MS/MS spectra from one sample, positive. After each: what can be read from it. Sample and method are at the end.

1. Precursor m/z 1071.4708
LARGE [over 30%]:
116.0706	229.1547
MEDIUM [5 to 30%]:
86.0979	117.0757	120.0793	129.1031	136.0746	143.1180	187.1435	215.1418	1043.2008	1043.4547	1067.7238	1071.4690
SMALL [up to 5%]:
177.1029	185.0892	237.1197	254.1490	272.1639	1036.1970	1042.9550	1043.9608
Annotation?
By mass alone: 129.1031 C6H13N2O+, 116.0706 C5H10NO2+. Eluted at 4.8 min.

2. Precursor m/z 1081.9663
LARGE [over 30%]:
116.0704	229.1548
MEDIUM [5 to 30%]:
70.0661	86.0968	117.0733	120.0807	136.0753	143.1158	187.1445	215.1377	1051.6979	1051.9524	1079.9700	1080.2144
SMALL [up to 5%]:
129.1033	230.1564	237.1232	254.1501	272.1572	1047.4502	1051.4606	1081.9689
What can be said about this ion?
By mass alone: 120.0807 C8H10N+, 116.0704 C5H10NO2+, 86.0968 C5H12N+, 70.0661 C4H8N+. Often a marker: 86.0968 (leucine or isoleucine immonium); isomers are possible. Eluted at 4.9 min.

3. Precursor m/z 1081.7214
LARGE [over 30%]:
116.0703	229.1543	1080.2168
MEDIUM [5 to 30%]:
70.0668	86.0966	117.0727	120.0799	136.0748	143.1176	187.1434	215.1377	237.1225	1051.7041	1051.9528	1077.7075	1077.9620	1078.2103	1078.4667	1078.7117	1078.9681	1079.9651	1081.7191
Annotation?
By mass alone: 116.0703 C5H10NO2+, 86.0966 C5H12N+. Often a marker: 86.0966 (leucine or isoleucine immonium); isomers are possible. Eluted at 4.9 min.

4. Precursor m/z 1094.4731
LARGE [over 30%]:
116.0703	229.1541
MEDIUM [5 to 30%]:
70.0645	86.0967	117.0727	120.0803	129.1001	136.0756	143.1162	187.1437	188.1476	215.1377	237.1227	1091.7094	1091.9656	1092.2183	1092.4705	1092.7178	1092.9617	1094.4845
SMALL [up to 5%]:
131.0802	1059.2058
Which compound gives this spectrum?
By mass alone: 116.0703 C5H10NO2+, 86.0967 C5H12N+, 70.0645 C4H8N+. Often a marker: 86.0967 (leucine or isoleucine immonium); isomers are possible. Eluted at 4.8 min.

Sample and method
Organism: Solanum tuberosum
Instrument: maXis
Preparation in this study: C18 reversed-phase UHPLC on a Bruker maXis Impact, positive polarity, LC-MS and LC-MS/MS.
Run details: method: C18 RP-UHPLC, positive mode, maXis Impact
Project: Food potato 2018
MassIVE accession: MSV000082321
